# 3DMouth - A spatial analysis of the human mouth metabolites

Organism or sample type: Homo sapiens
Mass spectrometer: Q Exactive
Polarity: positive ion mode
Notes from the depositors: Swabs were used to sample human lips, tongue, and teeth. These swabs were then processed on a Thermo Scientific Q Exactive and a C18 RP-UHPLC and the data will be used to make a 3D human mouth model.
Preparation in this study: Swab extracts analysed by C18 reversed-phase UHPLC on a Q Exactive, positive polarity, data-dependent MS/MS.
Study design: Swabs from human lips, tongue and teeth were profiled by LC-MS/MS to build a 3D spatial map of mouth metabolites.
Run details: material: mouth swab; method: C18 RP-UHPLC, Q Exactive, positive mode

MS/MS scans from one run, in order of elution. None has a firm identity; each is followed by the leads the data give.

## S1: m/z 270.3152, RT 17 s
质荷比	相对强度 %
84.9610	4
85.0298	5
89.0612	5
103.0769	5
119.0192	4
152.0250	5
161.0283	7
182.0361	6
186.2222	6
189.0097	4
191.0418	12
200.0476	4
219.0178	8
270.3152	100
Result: Tentative composition C18H40N+.

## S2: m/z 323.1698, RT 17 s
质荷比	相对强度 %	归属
85.0289	56	C4H5O2+
97.0298	13	C5H5O2+
109.0286	16	C6H5O2+
111.0442	22	C6H7O2+
112.0508	13
127.0389	35	C6H7O3+ (C8H20O5 lost)
145.0493	14	C6H9O4+ (C8H18O4 lost)
155.0701	38
173.0808	48
199.0993	9
207.0081	9
217.1069	100	C10H17O5+ (C4H10O3 lost)
218.1104	13
261.1371	8
Result: [M+H]+ of C14H26O8; best candidate, uncertain: bis[2-(2-hydroxyethoxy)ethyl] hexanedioate, O=C(CCCCC(=O)OCCOCCO)OCCOCCO. Likely class: Fatty Acyls. Estimated probability 0.53.
Candidates for C14H26O8 [M+H]+, with the chance of each: bis[2-(2-hydroxyethoxy)ethyl] hexanedioate, O=C(CCCCC(=O)OCCOCCO)OCCOCCO, p=0.53; none of these, p=0.47

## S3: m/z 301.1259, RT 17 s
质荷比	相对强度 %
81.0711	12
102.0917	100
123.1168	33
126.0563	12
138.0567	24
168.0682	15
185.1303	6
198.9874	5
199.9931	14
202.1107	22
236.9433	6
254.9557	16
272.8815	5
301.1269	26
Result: Tentative composition C12H22NaO7+. This scan alone may not settle the call. Much of the strong signal is not assigned to this ion.

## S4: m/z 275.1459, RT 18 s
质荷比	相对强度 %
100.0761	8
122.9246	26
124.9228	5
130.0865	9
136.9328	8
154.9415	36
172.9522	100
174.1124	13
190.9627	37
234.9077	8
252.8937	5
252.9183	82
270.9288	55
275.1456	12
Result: Composition C11H24NaO6+; not identified further. This ion alone may not settle the call. Much of the strong signal is not assigned to this ion.

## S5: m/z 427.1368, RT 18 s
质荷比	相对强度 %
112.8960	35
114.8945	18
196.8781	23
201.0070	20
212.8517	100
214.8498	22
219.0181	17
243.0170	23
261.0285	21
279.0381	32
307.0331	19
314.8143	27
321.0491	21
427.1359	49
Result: Composition C18H28KO9+; not identified further. This ion alone may not settle the call. Much of the strong signal is not assigned to this ion.

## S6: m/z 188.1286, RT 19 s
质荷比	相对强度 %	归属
84.0821	3	C5H10N+ (C4H8O3 lost)
100.0760	23	C5H10NO+ (C4H8O2 lost)
101.0805	1
112.8959	10
114.0916	6	C6H12NO+ (C3H6O2 lost)
114.8933	12
115.1001	1
126.0914	3	C7H12NO+ (C2H6O2 lost)
145.0759	3
160.0966	3	C7H14NO3+ (C2H4 lost)
171.0573	2
171.1488	2
184.0124	6
188.1282	100	precursor
Result: Tentative composition C9H18NO3+. Estimated probability 0.76.

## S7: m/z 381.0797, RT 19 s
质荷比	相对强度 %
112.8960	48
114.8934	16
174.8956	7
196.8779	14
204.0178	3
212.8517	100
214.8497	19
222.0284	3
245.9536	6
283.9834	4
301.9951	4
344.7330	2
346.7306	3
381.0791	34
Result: Likely inorganic or metal-containing ion. Estimated probability 0.80.

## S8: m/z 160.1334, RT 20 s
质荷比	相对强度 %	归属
84.0450	1	C4H6NO+ (C4H12O lost)
84.9603	1
86.0969	6	C5H12N+ (C3H6O2 lost)
100.0760	2	C5H10NO+ (C3H8O lost)
102.0918	1	C5H12NO+ (C3H6O lost)
103.0393	2
113.0725	1
114.0915	1	C6H12NO+ (C2H6O lost)
116.0708	1	C5H10NO2+ (C3H8 lost)
116.1072	6	C6H14NO+ (C2H4O lost)
118.1228	1	C6H16NO+ (C2H2O lost)
132.1018	1	C6H14NO2+ (C2H4 lost)
156.9747	8
160.1331	100	precursor
Result: Composition C8H18NO2+; not identified further. Estimated probability 0.99.
